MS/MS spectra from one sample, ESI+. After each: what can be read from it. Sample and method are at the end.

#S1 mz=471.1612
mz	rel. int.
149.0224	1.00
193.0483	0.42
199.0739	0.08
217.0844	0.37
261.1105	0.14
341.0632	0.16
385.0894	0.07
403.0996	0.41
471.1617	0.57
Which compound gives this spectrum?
Losses from the precursor: C5H8 to 403.0996. Tentative composition C25H27O9+. This ion alone may not settle the call. Retention time: 10.6 min.

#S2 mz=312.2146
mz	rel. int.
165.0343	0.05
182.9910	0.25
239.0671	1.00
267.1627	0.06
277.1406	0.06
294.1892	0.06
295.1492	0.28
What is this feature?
Composition C17H30NO4+; not identified further. This scan alone may not settle the call. Some main peaks are unassigned, so the spectrum may be mixed. Retention time: 11.3 min.

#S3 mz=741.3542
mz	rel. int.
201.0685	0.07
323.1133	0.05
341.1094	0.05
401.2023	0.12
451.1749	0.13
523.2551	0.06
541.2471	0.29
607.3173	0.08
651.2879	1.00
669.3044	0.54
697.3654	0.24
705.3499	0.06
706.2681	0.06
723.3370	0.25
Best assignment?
Losses from the precursor: H2O to 723.3370, CO2 to 697.3654. Ranked ion formulas (unconfirmed): C33H57O18+ (91% of fragment height). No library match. Retention time: 11.2 min.

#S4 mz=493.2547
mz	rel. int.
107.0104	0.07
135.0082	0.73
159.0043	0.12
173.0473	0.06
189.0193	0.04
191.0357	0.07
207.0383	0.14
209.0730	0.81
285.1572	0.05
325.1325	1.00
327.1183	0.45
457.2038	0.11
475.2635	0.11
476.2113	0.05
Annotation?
Composition C30H37O6+; not identified further. This scan alone may not settle the call. Some main peaks are unassigned, so the spectrum may be mixed. Retention time: 11.2 min.

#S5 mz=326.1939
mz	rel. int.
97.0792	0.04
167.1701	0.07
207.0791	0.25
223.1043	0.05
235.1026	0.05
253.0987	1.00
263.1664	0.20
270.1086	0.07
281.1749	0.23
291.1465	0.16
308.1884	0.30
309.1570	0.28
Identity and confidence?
Losses from the precursor: CH3NO to 281.1749. Tentative composition C17H28NO5+. This scan alone may not settle the call. Some main peaks are unassigned, so the spectrum may be mixed. Retention time: 11.4 min.

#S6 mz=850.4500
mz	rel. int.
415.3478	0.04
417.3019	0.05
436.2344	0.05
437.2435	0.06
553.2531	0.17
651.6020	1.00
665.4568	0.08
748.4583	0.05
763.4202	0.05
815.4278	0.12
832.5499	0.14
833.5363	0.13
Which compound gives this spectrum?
Tentative composition C42H69NNaO15+. This scan alone may not settle the call. Some main peaks are unassigned, so the spectrum may be mixed. Retention time: 10.7 min.

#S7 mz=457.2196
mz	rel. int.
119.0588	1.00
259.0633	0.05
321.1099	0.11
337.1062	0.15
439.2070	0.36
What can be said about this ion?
Losses from the precursor: H2O to 439.2070. Tentative composition C26H33O7+. This ion alone may not settle the call. Some main peaks are unassigned, so the spectrum may be mixed. Retention time: 11.4 min.

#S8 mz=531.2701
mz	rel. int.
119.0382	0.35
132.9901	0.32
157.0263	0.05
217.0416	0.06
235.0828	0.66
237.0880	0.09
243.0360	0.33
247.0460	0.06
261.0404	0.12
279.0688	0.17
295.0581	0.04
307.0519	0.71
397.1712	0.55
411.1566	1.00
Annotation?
Tentative composition C33H39O6+. This ion alone may not settle the call. Some main peaks are unassigned, so the spectrum may be mixed. Retention time: 10.6 min.

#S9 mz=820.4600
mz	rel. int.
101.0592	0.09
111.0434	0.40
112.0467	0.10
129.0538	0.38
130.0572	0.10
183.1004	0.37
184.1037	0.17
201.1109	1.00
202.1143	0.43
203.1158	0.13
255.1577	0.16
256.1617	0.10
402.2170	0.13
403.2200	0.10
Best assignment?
Tentative composition C40H68NO16+. What was isolated is the M+2 isotope of that ion. Retention time: 11.4 min.

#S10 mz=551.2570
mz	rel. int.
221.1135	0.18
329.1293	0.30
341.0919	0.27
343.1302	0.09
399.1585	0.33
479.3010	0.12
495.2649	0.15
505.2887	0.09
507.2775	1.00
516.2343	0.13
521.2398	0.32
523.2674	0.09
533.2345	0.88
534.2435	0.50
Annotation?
Tentative composition C30H40NaO8+. This scan alone may not settle the call. Retention time: 11.3 min.

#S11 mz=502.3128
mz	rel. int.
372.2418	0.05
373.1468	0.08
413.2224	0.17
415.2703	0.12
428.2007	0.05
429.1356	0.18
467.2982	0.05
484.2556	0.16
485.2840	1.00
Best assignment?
Losses from the precursor: NH3 to 485.2840. No formula scored well. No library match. Retention time: 11.0 min.

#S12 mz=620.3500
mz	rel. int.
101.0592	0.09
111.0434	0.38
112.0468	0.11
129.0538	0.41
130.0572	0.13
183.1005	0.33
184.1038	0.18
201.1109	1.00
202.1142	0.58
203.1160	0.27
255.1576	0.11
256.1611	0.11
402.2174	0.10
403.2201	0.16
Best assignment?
[M+NH4]+ of C30H48O12; best candidate, uncertain: (AA-BD)3 cyclic, O=C1CCCCC(=O)OCCCCOC(=O)CCCCC(=O)OCCCCOC(=O)CCCCC(=O)OCCCCO1. What was isolated is the M+2 isotope of that ion. Retention time: 10.6 min.

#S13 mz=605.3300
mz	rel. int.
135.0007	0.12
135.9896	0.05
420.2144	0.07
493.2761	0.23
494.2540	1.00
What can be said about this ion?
Tentative composition C36H46NO7+. Class: Benzene and substituted derivatives. What was isolated is the M+1 isotope of that ion. Retention time: 11.2 min.

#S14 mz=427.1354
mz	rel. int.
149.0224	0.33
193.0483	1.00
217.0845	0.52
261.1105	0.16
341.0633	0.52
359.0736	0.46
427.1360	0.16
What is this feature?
Losses from the precursor: C5H8 to 359.0736. Fragments: 341.0633 C18H13O7+, 217.0845 C13H13O3+, 193.0483 C10H9O4+. C23H23O8+; most likely C23H22O8 as [M+H]+. No structure assigned. Retention time: 11.1 min.

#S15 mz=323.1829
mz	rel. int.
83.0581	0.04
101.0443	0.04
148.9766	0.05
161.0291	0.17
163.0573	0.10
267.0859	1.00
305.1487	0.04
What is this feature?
Tentative composition C18H27O5+. This scan alone may not settle the call. Some main peaks are unassigned, so the spectrum may be mixed. Retention time: 10.7 min.

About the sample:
Sample origin: Homo sapiens
Acquired on: LTQ Orbitrap Velos
Preparation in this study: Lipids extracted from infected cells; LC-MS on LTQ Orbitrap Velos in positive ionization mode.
Sample metadata: strain: 2B4; treatment: icSARS-CoV delta ORF6 mutant infection; method: lipidomics, positive ionization, LTQ Orbitrap Velos; dose: MOI 5; material: cells; time: 36 h post-infection
Title: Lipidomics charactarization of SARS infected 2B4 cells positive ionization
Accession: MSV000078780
